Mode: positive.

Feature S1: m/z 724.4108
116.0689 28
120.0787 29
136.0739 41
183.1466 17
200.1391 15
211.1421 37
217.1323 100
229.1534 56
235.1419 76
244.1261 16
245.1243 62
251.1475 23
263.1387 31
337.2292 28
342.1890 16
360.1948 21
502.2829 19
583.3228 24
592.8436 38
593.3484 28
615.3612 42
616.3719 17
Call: Small ions: 116.0689 C5H10NO2+. Eluted at 335 s.

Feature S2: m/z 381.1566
105.0329 100 C7H5O+
110.0691 6 C5H8N3+
140.0496 8 C10H6N+
146.0341 21 C7H4N3O+
150.1324 5
163.0580 5
167.0607 7
174.0937 8
176.0695 6 C10H10NO2+
186.1060 11
205.0957 6 C11H13N2O2+ (loss of C9H8N2O2)
230.0519 9
231.1224 20 C12H15N4O+ (loss of C8H6O3)
232.1274 13
235.1026 5
238.0932 14
250.1482 5
253.0736 5
266.1334 13
267.0932 6
303.1403 6
381.1567 28 precursor
Call: Best ion formula, uncertain: C20H21N4O4+. This ion alone may not settle the call. Estimated probability 0.67. Eluted at 364 s.

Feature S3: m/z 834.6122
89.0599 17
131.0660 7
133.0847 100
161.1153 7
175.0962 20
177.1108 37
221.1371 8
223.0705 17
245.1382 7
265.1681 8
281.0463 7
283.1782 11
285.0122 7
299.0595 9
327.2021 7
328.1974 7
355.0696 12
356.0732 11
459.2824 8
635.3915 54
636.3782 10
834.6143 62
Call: Small ions: 89.0599 C4H9O2+. Eluted at 388 s.

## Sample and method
Organism: Staphylococcus aureus
Instrument: impact
Run details: time: 4.50 h; strain: D592; method: positive polarity, MS2; medium: CA-MHB
Project: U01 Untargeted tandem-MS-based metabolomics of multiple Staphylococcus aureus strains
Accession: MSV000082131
